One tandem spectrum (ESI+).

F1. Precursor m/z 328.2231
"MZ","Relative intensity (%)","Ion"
"60.0444","4",""
"69.0697","5","C5H9+"
"70.0650","24","C4H8N+"
"71.0684","7",""
"72.0443","8","C3H6NO+"
"72.0807","16","C4H10N+"
"84.0806","5","C5H10N+"
"86.0963","22","C5H12N+"
"100.1119","9","C6H14N+"
"118.0861","9","C5H12NO2+"
"128.1069","100","C7H14NO+"
"129.1020","5","C6H13N2O+"
"139.1228","13","C8H15N2+"
"157.1335","5","C8H17N2O+"
"167.1178","14","C9H15N2O+"
"169.1338","5","C9H17N2O+"
"170.1367","3",""
"171.1126","5","C8H15N2O2+"
"175.1076","6","C7H15N2O3+"
"183.1492","6","C10H19N2O+"
"185.1284","18","C9H17N2O2+"
"195.1127","29","C10H15N2O2+"
"198.1314","4",""
"213.1232","33","C10H17N2O3+"
"217.1183","27","C9H17N2O4+"
"230.1581","5",""
"231.1598","9","C12H23O4+"
"284.1967","7","C14H26N3O3+"
Annotation?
C16H30N3O4+; most likely C16H29N3O4 as [M+H]+. No structure assigned. RT 272 s.

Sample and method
Source: Bifidobacterium longum
Instrument: Orbitrap Fusion Lumos
Preparation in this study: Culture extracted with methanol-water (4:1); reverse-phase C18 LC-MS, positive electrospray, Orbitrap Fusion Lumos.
Run details: method: C18 reverse phase, positive ESI, Orbitrap Fusion Lumos; treatment: cholic acid and deoxycholic acid without GR-7; time: 8 hours; material: culture; extract: methanol-water (4:1)
Dataset: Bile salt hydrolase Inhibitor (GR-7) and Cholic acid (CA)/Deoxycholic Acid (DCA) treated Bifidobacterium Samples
Tags: Bifidobacterium, Bile Acids, GR-7
Repository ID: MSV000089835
